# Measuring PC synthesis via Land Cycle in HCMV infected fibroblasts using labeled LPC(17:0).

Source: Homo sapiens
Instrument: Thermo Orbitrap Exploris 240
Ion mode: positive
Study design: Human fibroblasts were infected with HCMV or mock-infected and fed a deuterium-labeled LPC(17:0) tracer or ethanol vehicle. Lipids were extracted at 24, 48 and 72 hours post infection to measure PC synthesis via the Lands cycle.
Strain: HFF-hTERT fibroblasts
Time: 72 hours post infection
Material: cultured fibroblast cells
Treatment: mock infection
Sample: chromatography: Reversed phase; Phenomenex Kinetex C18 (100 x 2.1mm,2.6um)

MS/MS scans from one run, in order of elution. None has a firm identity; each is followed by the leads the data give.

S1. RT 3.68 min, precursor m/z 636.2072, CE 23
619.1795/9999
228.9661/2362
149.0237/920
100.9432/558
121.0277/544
Best ion formula, uncertain: C33H34NO12+. This scan alone may not settle the call. Estimated probability 0.87.
Assigned peaks: m/z 121.0277 C7H5O2+; m/z 149.0237 C8H5O3+; m/z 619.1795 C33H31O12+ loss of NH3

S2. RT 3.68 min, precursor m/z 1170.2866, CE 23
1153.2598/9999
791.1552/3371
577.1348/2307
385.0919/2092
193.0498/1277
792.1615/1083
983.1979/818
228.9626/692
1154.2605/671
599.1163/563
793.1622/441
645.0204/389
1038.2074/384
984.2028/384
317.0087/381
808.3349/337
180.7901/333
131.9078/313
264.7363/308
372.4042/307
Tentatively O=C1OCCOC(=O)c2ccc(cc2)C(=O)OCCOC(=O)c2ccc(cc2)C(=O)OCCOC(=O)c2ccc(cc2)C(=O)OCCOC(=O)c2ccc(cc2)C(=O)OCCOC(=O)c2ccc(cc2)C(=O)OCCOC(=O)c2ccc1cc2 (C60H48O24, [M+NH4]+). Estimated probability 0.63.
Possible structures for C60H48O24 [M+NH4]+ (probability): O=C1OCCOC(=O)c2ccc(cc2)C(=O)OCCOC(=O)c2ccc(cc2)C(=O)OCCOC(=O)c2ccc(cc2)C(=O)OCCOC(=O)c2ccc(cc2)C(=O)OCCOC(=O)c2ccc(cc2)C(=O)OCCOC(=O)c2ccc1cc2 0.63; something else 0.37
Assigned peaks: m/z 193.0498 C10H9O4+; m/z 385.0919 C20H17O8+; m/z 791.1552 C49H27O11+; m/z 1153.2598 C60H49O24+ loss of NH3

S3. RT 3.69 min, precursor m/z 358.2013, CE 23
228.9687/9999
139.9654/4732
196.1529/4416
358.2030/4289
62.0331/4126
Best ion formula, uncertain: C21H28NO4+. This scan alone may not settle the call. Some main peaks are unassigned, so the spectrum may be mixed.
